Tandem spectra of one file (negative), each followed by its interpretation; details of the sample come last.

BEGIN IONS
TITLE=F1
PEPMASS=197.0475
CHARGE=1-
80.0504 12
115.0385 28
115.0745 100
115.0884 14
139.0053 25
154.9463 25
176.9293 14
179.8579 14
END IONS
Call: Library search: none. Formula: undetermined. Retention 724 s. Energy setting: 30.

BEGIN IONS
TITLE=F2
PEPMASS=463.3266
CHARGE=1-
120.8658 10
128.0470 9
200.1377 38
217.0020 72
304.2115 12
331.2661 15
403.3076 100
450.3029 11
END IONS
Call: Ion formula probably C24H47O8-. This scan alone may not settle the call. Retention 720 s. Energy setting: 30.

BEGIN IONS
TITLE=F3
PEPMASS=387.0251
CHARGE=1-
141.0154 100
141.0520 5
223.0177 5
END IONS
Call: Likely salt cluster ion: C10H15O10Na4-. Estimated probability 0.79. Retention 721 s. Energy setting: 30.

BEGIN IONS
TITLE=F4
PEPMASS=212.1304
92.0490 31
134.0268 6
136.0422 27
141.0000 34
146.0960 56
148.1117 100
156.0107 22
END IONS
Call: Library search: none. Formula: undetermined. Mass differences fit CH2O2 + H2O to 148.1117. The spectrum may be mixed. Retention 721 s. Energy setting: 30.

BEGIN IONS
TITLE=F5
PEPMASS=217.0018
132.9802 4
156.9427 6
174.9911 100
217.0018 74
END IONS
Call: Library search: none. Formula candidates: C6H6N2O5P- (score 0.15, explains 61%). Retention 722 s. Energy setting: 30.

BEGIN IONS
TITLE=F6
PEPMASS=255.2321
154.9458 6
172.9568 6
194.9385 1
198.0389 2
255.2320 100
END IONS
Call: Ion formula probably C16H31O2-. Retention 721 s. Energy setting: 30.

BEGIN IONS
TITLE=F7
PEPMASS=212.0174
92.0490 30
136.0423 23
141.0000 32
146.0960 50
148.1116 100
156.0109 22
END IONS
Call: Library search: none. Formula: undetermined. The spectrum may be mixed. Retention 724 s. Energy setting: 30.

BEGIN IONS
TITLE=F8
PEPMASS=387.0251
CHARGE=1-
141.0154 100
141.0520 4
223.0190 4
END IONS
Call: Likely salt cluster ion: C10H15O10Na4-. Estimated probability 0.79. Retention 723 s. Energy setting: 30.

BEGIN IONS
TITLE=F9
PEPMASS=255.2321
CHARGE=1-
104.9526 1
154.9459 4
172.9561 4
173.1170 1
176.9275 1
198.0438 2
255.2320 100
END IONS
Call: Ion formula probably C16H31O2-. Retention 723 s. Energy setting: 30.

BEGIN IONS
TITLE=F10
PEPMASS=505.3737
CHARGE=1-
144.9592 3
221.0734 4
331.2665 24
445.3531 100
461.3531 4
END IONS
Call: Composition C27H53O8-; not identified further. This scan alone may not settle the call. Retention 721 s. Energy setting: 30.

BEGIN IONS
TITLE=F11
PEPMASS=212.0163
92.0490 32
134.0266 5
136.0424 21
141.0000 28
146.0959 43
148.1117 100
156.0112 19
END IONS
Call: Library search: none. Formula: undetermined. The spectrum may be mixed. Retention 721 s. Energy setting: 30.

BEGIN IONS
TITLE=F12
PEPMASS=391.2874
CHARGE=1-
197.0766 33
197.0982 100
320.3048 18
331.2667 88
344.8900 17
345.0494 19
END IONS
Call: Ion formula probably C24H39O4-. This scan alone may not settle the call. Retention 721 s. Energy setting: 30.

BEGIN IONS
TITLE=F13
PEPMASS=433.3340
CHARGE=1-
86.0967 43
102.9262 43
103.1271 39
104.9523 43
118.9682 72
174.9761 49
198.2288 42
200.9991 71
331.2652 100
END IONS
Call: Ion formula probably C27H45O4-. This scan alone may not settle the call. Some main peaks are unassigned, so the spectrum may be mixed. Retention 722 s. Energy setting: 30.

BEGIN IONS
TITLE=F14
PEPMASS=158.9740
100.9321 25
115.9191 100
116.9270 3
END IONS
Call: Reads as inorganic or metal-containing ion. Estimated probability 0.80. Retention 722 s. Energy setting: 30.

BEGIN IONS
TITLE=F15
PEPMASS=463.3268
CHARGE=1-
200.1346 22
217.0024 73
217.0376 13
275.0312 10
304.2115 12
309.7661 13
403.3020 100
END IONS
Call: Ion formula probably C24H47O8-. This scan alone may not settle the call. Some main peaks are unassigned, so the spectrum may be mixed. Retention 723 s. Energy setting: 30.

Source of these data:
Organism or sample type: Homo sapiens
Acquired on: Thermo Q Exactive Plus Orbitrap
Time: time point 2
Method: CSH, negative mode
Material: jejunum lumen supernatant
Sample: factor: Time point 2
Study: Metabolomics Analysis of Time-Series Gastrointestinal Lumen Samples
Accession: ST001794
